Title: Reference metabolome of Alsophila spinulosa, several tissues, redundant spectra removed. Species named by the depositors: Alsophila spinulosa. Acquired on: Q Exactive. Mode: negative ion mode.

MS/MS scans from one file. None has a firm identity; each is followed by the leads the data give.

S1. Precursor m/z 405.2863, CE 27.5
Top, > 50 % at m/z 59.014 [C2H3O2-].
Mid, 5–20 % at m/z 271.229 [C16H31O3-].
-> Tentative composition C21H41O7-. (p = 0.82)

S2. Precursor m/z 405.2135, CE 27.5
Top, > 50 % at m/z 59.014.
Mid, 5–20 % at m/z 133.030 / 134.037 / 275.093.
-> Ranked ion formulas (unconfirmed): C19H33O9- (85% of fragment height); C20H29N4O5- (100% of fragment height). If right, neutral C17H30O7, [M+CH3COO]-. Under C19H33O9-: assigned ions: 133.030 C8H5O2-, 59.014 C2H3O2-. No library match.

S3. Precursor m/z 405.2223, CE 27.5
Top, > 50 % at m/z 405.223 [C30H29O- (precursor)].
High, 20–50 % at m/z 390.199 [C29H26O-•].
Mid, 5–20 % at m/z 375.175 [C28H23O- (C2H6 lost)].
Low, ≤ 5 % at m/z 79.957 / 85.929 / 91.090 / 286.841 / 361.254.
-> Tentative composition C30H29O-. (p = 0.83).
Possible structures for C30H30O [M-H]- (probability): 2,4,6-tris(1-phenylethyl)phenol, CC(c1ccccc1)c1cc(C(C)c2ccccc2)c(O)c(C(C)c2ccccc2)c1, p=20%; 2-(2,7-ditert-butylpyren-4-yl)phenol, CC(C)(C)c1cc2ccc3cc(C(C)(C)C)cc4c(-c5ccccc5O)cc(c1)c2c34, p=7%; not listed, p=73%
